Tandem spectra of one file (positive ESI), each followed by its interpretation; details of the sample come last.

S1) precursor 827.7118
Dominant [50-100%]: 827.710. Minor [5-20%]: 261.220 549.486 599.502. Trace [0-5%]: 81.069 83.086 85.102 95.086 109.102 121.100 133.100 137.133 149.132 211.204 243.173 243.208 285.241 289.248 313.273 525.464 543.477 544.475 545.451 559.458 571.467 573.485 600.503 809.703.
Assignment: Precursor loses H2O to 809.703. Small ions: 137.133 C10H17+, 109.102 C8H13+, 95.086 C7H11+, 85.102 C6H13+, 83.086 C6H11+. Formula: undetermined. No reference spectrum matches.

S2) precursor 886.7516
Dominant [50-100%]: 851.711 [C55H95O6+ (H2O + NH3 lost)]. Major [20-50%]: 259.204 [C18H27O+] 575.501 [C37H67O4+] 595.471 627.534 [C41H71O4+]. Minor [5-20%]: 241.193 [C18H25+] 283.018 341.303 [C21H41O3+] 569.456 [C37H61O4+] 571.470 [C37H63O4+] 573.483 [C37H65O4+] 576.507 597.486 [C39H65O4+] 852.712. Trace [0-5%]: 91.054 121.100 133.100 135.117 161.132 171.115 173.131 260.210 261.218 313.271 [C19H37O3+] 315.230 596.473 630.483 833.698 [C55H93O5+ (2 H2O + NH3 lost)].
Assignment: Tentative composition C55H100NO7+.

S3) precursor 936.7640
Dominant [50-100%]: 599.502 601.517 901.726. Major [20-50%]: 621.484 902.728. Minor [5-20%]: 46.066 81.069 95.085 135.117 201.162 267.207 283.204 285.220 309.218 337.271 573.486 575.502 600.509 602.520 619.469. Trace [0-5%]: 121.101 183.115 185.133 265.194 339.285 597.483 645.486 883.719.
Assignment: Precursor loses H2O + NH3 to 901.726. Small ions: 135.117 C10H15+, 46.066 C2H8N+. Formula: undetermined. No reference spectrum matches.

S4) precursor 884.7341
Dominant [50-100%]: 549.486 [C35H65O4+] 849.692 [C55H93O6+ (H2O + NH3 lost)]. Major [20-50%]: 184.071 283.017 285.220 [C20H29O+] 547.471 [C35H63O4+] 569.457 [C37H61O4+] 575.500 [C37H67O4+] 593.456 850.701. Minor [5-20%]: 67.055 [C5H7+] 107.048 [C7H7O+] 109.066 [C7H9O+] 141.127 [C9H17O+] 173.130 249.184 [C16H25O2+] 257.188 [C18H25O+] 263.236 [C18H31O+] 265.197 [C20H25+] 283.203 [C20H27O+] 313.273 [C19H37O3+] 550.487 567.441 [C37H59O4+] 576.502 595.475 [C39H63O4+] 601.511 621.486 625.512 [C41H69O4+].
Assignment: Tentative composition C55H98NO7+.

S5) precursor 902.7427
Dominant [50-100%]: 575.502 [C37H67O4+] 605.476 [C37H65O6+] 629.477 [C39H65O6+]. Major [20-50%]: 293.210 [C18H29O3+] 603.460 [C37H63O6+] 631.491 [C39H67O6+]. Minor [5-20%]: 576.508 606.478 630.481 632.496 843.618 867.703 [C55H95O7+ (H2O + NH3 lost)] 885.719 [C55H97O8+ (NH3 lost)]. Trace [0-5%]: 46.066 67.055 81.070 85.101 95.086 109.101 275.197 294.212 367.252 467.369 604.457 [C36H62NO6+] 868.702.
Assignment: Tentative composition C55H100NO8+.

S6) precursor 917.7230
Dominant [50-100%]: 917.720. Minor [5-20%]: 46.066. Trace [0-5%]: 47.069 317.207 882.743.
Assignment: Ion formula C57H98NaO7+; adduct and structure open. This ion alone may not settle the call.

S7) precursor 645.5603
Dominant [50-100%]: 369.350 [C27H45+]. Major [20-50%]: 645.559 [C45H73O2+ precursor]. Minor [5-20%]: 81.070 [C6H9+] 95.086 [C7H11+] 135.116 [C10H15+] 147.116 [C11H15+] 149.132 [C11H17+] 161.132 [C12H17+] 175.148 [C13H19+] 243.209 [C18H27+] 277.215 [C18H29O2+] 370.352. Trace [0-5%]: 71.086 [C5H11+] 97.102 109.102 111.117 123.117 137.131 165.162 [C12H21+] 189.163 203.180 [C15H23+] 215.177 233.224 257.224 261.254 273.256 287.271 357.278.
Assignment: Tentatively the lipid CE 18:4 (C45H72O2, [M+H]+). Confidence 0.64.

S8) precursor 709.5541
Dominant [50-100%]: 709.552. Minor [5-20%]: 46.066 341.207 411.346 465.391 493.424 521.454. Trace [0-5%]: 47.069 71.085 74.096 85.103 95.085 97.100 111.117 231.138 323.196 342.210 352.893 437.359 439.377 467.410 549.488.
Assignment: Small ions: 95.085 C7H11+, 74.096 C4H12N+, 71.085 C5H11+, 46.066 C2H8N+. Formula: undetermined. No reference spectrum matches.

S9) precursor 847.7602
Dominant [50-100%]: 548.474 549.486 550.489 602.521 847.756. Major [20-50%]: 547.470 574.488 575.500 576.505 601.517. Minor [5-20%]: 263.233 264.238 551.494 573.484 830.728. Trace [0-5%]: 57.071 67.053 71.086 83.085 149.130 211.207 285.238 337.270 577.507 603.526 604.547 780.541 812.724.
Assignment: Tentative composition C53H100NO6+.

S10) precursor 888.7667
Dominant [50-100%]: 853.725 [C55H97O6+ (H2O + NH3 lost)]. Major [20-50%]: 261.220 [C18H29O+] 571.470 [C37H63O4+] 575.501 [C37H67O4+] 599.501 [C39H67O4+]. Minor [5-20%]: 60.081 [C3H10N+] 243.209 [C18H27+] 573.486 [C37H65O4+] 576.506 577.515 [C37H69O4+] 597.487 628.537 629.547 [C41H73O4+] 835.714 [C55H95O5+ (2 H2O + NH3 lost)] 854.730. Trace [0-5%]: 81.070 95.086 163.147 [C12H19+] 259.204 262.224 283.018 311.256 [C19H35O3+] 317.246 339.287 550.488 572.478 600.503 601.512.
Assignment: Tentative composition C55H102NO7+. This ion alone may not settle the call. Confidence 0.69.

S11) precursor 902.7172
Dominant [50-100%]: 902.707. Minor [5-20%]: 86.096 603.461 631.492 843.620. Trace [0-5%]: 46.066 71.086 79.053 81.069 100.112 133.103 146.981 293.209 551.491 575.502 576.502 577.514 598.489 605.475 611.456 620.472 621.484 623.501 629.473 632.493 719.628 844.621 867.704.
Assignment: Small ions: 86.096 C5H12N+, 71.086 C5H11+, 46.066 C2H8N+. Possible markers: 86.096 (leucine or isoleucine immonium). Formula: undetermined. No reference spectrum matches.

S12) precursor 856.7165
Dominant [50-100%]: 184.073 [C5H15NO4P+] 856.713 [C50H99NO7P+ precursor]. Trace [0-5%]: 185.075.
Assignment: Ion C50H99NO7P+, likely [M+H]+ of C50H98NO7P; structure open. Class: Glycerophospholipids. Confidence 0.83.

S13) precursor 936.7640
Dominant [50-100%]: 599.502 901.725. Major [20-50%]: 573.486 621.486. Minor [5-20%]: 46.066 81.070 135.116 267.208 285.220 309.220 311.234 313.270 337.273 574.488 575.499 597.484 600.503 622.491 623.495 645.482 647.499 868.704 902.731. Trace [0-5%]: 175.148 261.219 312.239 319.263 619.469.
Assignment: Precursor loses H2O + NH3 to 901.725. Small ions: 81.070 C6H9+, 46.066 C2H8N+. Formula: undetermined. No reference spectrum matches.

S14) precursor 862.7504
Dominant [50-100%]: 261.220 [C18H29O+] 545.455 [C35H61O4+] 549.487 [C35H65O4+] 599.502 827.711 [C53H95O6+ (H2O + NH3 lost)]. Major [20-50%]: 243.209 [C18H27+] 571.467 573.486 [C37H65O4+]. Minor [5-20%]: 161.132 [C12H17+] 177.163 [C13H21+] 233.226 [C17H29+] 262.225 317.247 [C21H33O2+] 339.290 [C21H39O3+] 546.454 [C34H60NO4+] 547.472 [C35H63O4+] 550.490 600.502 603.531 [C39H71O4+] 809.702 [C53H93O5+ (2 H2O + NH3 lost)] 828.712. Trace [0-5%]: 113.096 [C7H13O+] 135.116 [C10H15+] 163.147 285.239 311.254 337.270 525.475.
Assignment: Ion C53H100NO7+, likely [M+NH4]+ of C53H96O7; structure open. Confidence 0.89.

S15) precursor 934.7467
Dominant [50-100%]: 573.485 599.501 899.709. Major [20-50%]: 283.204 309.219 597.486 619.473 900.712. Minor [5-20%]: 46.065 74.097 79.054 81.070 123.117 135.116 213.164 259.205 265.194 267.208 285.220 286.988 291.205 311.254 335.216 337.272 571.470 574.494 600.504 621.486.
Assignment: Precursor loses H2O + NH3 to 899.709. Small ions: 123.117 C9H15+, 81.070 C6H9+, 74.097 C4H12N+, 46.065 C2H8N+. Formula: undetermined. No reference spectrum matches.

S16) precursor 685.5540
Dominant [50-100%]: 685.552 [C45H74NaO3+ precursor]. Minor [5-20%]: 317.207 [C18H30NaO3+]. Trace [0-5%]: 71.086 [C5H11+] 299.197 [C18H28NaO2+] 369.350 381.314 411.345 412.348 440.379 551.500 552.504.
Assignment: Ion C45H74NaO3+, likely [M+Na]+ of C45H74O3; structure open. Class: Steroids and steroid derivatives. Confidence 0.80.

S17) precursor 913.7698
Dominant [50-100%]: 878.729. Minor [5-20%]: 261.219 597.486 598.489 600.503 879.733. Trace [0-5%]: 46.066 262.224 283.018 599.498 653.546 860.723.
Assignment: Tentative composition C57H102NO7+. Class: Glycerolipids. What was isolated is the M+1 isotope of that ion. Confidence 0.76.

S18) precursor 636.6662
Dominant [50-100%]: 268.298 [C18H38N+] 618.653 [C42H84NO+ (H2O lost)] 636.663 [C42H86NO2+ precursor]. Major [20-50%]: 368.387 [C24H50NO+]. Minor [5-20%]: 44.050 [C2H6N+] 269.301 286.309 [C18H40NO+] 619.657.
Assignment: [M+H]+ of C42H85NO2; a weak lead is N-[(2S,3R)-3-hydroxyoctadecan-2-yl]tetracosanamide, CCCCCCCCCCCCCCCCCCCCCCCC(=O)NC(C)C(O)CCCCCCCCCCCCCCC or something close to it. Confidence 0.52.
Possible structures for C42H85NO2 [M+H]+ (probability): N-[(2S,3R)-3-hydroxyoctadecan-2-yl]tetracosanamide, CCCCCCCCCCCCCCCCCCCCCCCC(=O)NC(C)C(O)CCCCCCCCCCCCCCC 52%; N-(1-hydroxyoctadecan-2-yl)tetracosanamide, CCCCCCCCCCCCCCCCCCCCCCCC(=O)NC(CO)CCCCCCCCCCCCCCCC 5%; something else 43%

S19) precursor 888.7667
Dominant [50-100%]: 853.727 [C55H97O6+ (H2O + NH3 lost)]. Major [20-50%]: 575.502 [C37H67O4+] 597.487. Minor [5-20%]: 261.220 [C18H29O+] 573.486 [C37H65O4+] 835.713 [C55H95O5+ (2 H2O + NH3 lost)] 854.730. Trace [0-5%]: 243.209 [C18H27+] 259.204 283.018 313.272 317.246 337.272 523.450 571.471 576.505 577.516 598.491 628.536 629.545.
Assignment: Ion C55H102NO7+, likely [M+NH4]+ of C55H98O7; structure open. Class: Glycerolipids. Confidence 0.97.

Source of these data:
Sample origin: Homo sapiens
Acquired on: 6545 Q-TOF LC/MS
Project: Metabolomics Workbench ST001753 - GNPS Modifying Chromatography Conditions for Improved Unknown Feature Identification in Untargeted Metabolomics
Tags: GNPS
